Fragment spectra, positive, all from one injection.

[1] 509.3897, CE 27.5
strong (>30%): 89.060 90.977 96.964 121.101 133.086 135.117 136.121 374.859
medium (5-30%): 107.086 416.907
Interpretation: C26H54NO8+; most likely C26H50O8 as [M+NH4]+. No structure assigned. The selected precursor is its M+1 isotope peak. (p = 0.72). Retention time: 33.6 min.

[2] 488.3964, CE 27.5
strong (>30%): 57.071 [C4H9+] 127.112 [C8H15O+] 327.253 [C19H35O4+]
medium (5-30%): 90.977 95.086 [C7H11+] 96.962 96.965 109.102 [C8H13+] 145.123 [C8H17O2+] 313.274 [C19H37O3+]
Interpretation: Ion formula probably C27H54NO6+. Retention time: 33.6 min.

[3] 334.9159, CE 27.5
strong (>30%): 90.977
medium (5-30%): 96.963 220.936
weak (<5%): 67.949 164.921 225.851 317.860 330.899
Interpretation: Reads as inorganic or metal-containing ion. (p = 0.80) The spectrum may be mixed. Retention time: 33.6 min.

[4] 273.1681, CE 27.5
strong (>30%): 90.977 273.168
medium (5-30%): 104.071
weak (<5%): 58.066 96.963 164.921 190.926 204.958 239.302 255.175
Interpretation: The ion is C12H26NaO5+. Another ion of the same compound would help confirm this. The spectrum may be mixed. Retention time: 33.6 min.

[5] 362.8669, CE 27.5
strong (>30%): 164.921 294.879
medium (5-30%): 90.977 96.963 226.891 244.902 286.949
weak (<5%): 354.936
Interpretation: Reads as inorganic or metal-containing ion. (p = 0.80). Retention time: 33.6 min.

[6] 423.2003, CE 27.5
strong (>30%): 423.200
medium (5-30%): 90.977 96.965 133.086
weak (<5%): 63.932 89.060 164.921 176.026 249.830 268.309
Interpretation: The ion is C20H32NaO8+. Another ion of the same compound would help confirm this. Retention time: 33.7 min.

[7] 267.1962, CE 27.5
strong (>30%): 95.086 [C7H11+] 96.965 98.985 109.102 [C8H13+] 121.102 [C9H13+] 133.102 [C10H13+] 189.164 [C14H21+ loss of C2H6O3] 249.185 [C16H25O2+ loss of H2O] 267.195 [C16H27O3+ (precursor)]
medium (5-30%): 147.117 [C11H15+]
Interpretation: C16H27O3+; most likely C16H26O3 as [M+H]+. No structure assigned. (p = 0.84). Retention time: 33.7 min.
Possible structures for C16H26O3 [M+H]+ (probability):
7% CC1(C)CCCC2(C)C1CCC1(C)OC(=O)CC12O
6% 1-oxacycloheptadec-13-ene-2,17-dione, O=C1CCC=CCCCCCCCCCCC(=O)O1
3% 3-[(E)-dodec-1-enyl]oxolane-2,5-dione, CCCCCCCCCCC=CC1CC(=O)OC1=O
84% other

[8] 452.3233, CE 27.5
strong (>30%): 89.060 [C4H9O2+] 96.965 145.123 [C8H17O2+ (*CCOCCOCCCC)] 155.070 [C8H11O3+] 157.086 [C8H13O3+] 163.133 [C8H19O3+ (*OCCOCCOCCCC)] 217.107 [C10H17O5+]
medium (5-30%): 107.071 [C4H11O3+] 255.159 317.196
Interpretation: Likely Bis[2-(2-butoxyethoxy)ethyl] hexandioate, CCCCOCCOCCOC(=O)CCCCC(=O)OCCOCCOCCCC (C22H42O8, [M+NH4]+). (p = 0.76). Retention time: 33.7 min.
Possible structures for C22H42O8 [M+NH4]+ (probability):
76% Bis[2-(2-butoxyethoxy)ethyl] hexandioate, CCCCOCCOCCOC(=O)CCCCC(=O)OCCOCCOCCCC
24% other

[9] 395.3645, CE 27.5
strong (>30%): 197.202 [C12H25N2+] 377.353 [C24H45N2O+ loss of H2O] 395.364 [C24H47N2O2+ (precursor)]
medium (5-30%): 82.946 83.086 [C6H11+] 89.060 96.965 107.086 [C8H11+] 133.086 135.117 [C10H15+]
Interpretation: Ion formula probably C24H47N2O2+. (p = 0.72) The spectrum may be mixed. Retention time: 33.7 min.

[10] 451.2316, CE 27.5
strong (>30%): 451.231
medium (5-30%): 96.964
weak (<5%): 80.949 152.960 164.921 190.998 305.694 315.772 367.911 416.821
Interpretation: The ion is C22H36NaO8+. Another ion of the same compound would help confirm this. Retention time: 33.7 min.

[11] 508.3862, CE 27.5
strong (>30%): 89.060 [C4H9O2+] 133.086 [C6H13O3+] 135.117 [C10H15+]
medium (5-30%): 95.086 [C7H11+] 96.964 107.086 [C8H11+] 121.102 [C9H13+] 191.180 [C14H23+] 195.123 [C8H19O5+] 239.149 [C10H23O6+]
Interpretation: C26H54NO8+; most likely C26H50O8 as [M+NH4]+. No structure assigned. (p = 0.78). Retention time: 33.7 min.

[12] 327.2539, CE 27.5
strong (>30%): 57.071 [C4H9+] 89.060 98.985
medium (5-30%): 66.092 95.086 [C7H11+] 109.102 [C8H13+] 127.112 [C8H15O+] 159.042 233.037 327.253 [C19H35O4+ (precursor)]
Interpretation: Ion formula probably C19H35O4+. (p = 0.72) The spectrum may be mixed. Retention time: 33.7 min.

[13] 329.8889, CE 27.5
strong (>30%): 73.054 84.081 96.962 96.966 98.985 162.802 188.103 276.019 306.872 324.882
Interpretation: Reads as inorganic or metal-containing ion. (p = 0.65). Retention time: 33.7 min.

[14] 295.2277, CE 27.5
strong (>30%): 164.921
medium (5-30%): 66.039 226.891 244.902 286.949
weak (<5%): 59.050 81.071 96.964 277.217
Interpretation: Ion formula probably C18H31O3+. Much of the strong signal is not assigned to this ion. The spectrum may be mixed. Retention time: 33.8 min.

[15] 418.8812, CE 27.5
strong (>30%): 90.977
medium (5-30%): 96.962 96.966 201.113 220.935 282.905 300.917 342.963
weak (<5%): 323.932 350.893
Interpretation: Reads as inorganic or metal-containing ion. (p = 0.80). Retention time: 33.8 min.

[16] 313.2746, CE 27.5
strong (>30%): 66.039 91.055 [C7H7+] 149.024
medium (5-30%): 57.071 [C4H9+] 71.086 [C5H11+] 81.071 [C6H9+] 95.086 [C7H11+] 96.963 97.102 [C7H13+] 313.275 [C19H37O3+ (precursor)]
Interpretation: Tentatively the lipid MG 16:0 (C19H38O4, [M+H-H2O]+). (p = 0.54) The spectrum may be mixed. Retention time: 33.8 min.

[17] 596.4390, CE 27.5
strong (>30%): 89.060 [C4H9O2+] 133.086 [C6H13O3+] 135.117 [C10H15+]
medium (5-30%): 83.086 [C6H11+] 107.086 [C8H11+] 121.102 [C9H13+] 149.133 [C11H17+] 177.113 [C8H17O4+] 191.180 [C14H23+] 239.149 [C10H23O6+]
Interpretation: Ion formula probably C30H62NO10+. (p = 0.52). Retention time: 33.8 min.

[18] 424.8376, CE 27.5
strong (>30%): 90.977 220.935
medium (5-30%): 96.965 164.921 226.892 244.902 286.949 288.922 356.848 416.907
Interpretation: Reads as inorganic or metal-containing ion. (p = 0.80). Retention time: 33.8 min.

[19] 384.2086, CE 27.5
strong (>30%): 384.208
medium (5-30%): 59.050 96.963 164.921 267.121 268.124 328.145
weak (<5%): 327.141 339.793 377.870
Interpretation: The ion is C18H32NaO7+. The selected precursor is its M+1 isotope peak. Retention time: 33.8 min.

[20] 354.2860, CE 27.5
strong (>30%): 103.076 [C5H11O2+]
medium (5-30%): 59.050 [C3H7O+] 83.086 [C6H11+] 84.068 87.045 [C4H7O2+] 95.086 [C7H11+] 96.964 101.097 [C6H13O+] 245.093 345.767
Interpretation: C17H40NO6+; most likely C17H36O6 as [M+NH4]+. No structure assigned. (p = 0.90). Retention time: 33.8 min.
Possible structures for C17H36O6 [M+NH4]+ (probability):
42% CCCCOCCOCCOCOCCOCCOCCCC
58% other

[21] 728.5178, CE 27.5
strong (>30%): 89.060 [C4H9O2+] 133.086 [C6H13O3+] 135.117 [C10H15+]
medium (5-30%): 83.086 [C6H11+] 107.086 [C8H11+] 121.102 [C9H13+] 149.117 [C7H17O3+] 149.133 [C11H17+] 177.113 [C8H17O4+] 191.180 [C14H23+]
Interpretation: Ion formula probably C36H74NO13+. The call may need more than this one scan. (p = 0.81). Retention time: 33.9 min.
Possible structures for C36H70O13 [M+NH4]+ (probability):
12% CCCCCCCCCC(=O)OCCOCCOCCOCCOCCOCCOCCOCCOCCOCCOC(=O)CCCCC
8% CCCCC(CC)C(=O)OCCOCCOCCOCCOCCOCCOCCOCCOCCOCCOC(=O)C(CC)CCCC
4% CCCCCCCC(=O)OCCOCCOCCOCCOCCOCCOCCOCCOCCOCCOC(=O)C(CC)CCCC
76% other

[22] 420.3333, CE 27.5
strong (>30%): 65.917 89.060 135.117 [C10H15+] 153.128 [C10H17O+] 195.123 [C8H19O5+]
medium (5-30%): 90.977 95.086 [C7H11+] 121.102 [C9H13+] 133.086 191.180 [C14H23+]
Interpretation: C22H46NO6+; most likely C22H42O6 as [M+NH4]+. No structure assigned. A better scan would help confirm this. (p = 0.85). Retention time: 33.9 min.

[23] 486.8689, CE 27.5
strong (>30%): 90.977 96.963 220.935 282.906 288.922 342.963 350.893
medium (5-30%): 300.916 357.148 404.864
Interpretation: Reads as inorganic or metal-containing ion. (p = 0.80). Retention time: 33.9 min.

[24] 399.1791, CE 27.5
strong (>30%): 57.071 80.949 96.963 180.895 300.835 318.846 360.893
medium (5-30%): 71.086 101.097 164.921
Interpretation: The ion is C18H32KO7+. Another ion of the same compound would help confirm this. Much of the strong signal is not assigned to this ion. Retention time: 33.9 min.

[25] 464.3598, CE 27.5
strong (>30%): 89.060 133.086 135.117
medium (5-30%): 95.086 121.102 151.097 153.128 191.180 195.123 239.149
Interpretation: Candidate ion formulas, none certain: C24H50NO7+ (81% of fragment height). If right, neutral C24H46O7, [M+NH4]+. If C24H50NO7+: main product ions: 239.149 C10H23O6+, 195.123 C8H19O5+, 191.180 C14H23+, 153.128 C10H17O+, 151.097 C6H15O4+, 135.117 C10H15+, 121.102 C9H13+, 95.086 C7H11+. Retention time: 33.9 min.

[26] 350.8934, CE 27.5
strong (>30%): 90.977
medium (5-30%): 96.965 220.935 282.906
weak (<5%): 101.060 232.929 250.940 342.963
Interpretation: Reads as inorganic or metal-containing ion. (p = 0.80). Retention time: 33.9 min.

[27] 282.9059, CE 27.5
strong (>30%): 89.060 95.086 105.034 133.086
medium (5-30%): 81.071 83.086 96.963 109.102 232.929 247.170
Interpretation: Fragments with one fitting formula: 81.071 C6H9+. The spectrum may be mixed. Retention time: 33.9 min.

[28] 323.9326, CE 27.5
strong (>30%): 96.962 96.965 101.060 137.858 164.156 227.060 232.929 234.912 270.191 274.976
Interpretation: Reads as inorganic or metal-containing ion. (p = 0.65). Retention time: 33.9 min.

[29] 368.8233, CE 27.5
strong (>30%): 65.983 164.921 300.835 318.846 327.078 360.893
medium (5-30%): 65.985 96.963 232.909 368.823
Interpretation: Reads as inorganic or metal-containing ion. (p = 0.80). Retention time: 33.9 min.

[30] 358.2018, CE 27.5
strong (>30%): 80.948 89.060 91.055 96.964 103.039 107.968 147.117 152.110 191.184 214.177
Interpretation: Ion formula probably C21H28NO4+. A better scan would help confirm this. Much of the strong signal is not assigned to this ion. The spectrum may be mixed. Retention time: 33.9 min.

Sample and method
Sample origin: Homo sapiens
Instrument: Thermo Q Exactive Orbitrap
Sample metadata: clinical group: healthy; extract: acetonitrile phase (polar lipids); material: adipose tissue; extraction phase: ACN; sample source: Gluteal WAT; chromatography: Reversed phase; Thermo Accucore C18 (150 x 2.1mm,2.6um)
Project: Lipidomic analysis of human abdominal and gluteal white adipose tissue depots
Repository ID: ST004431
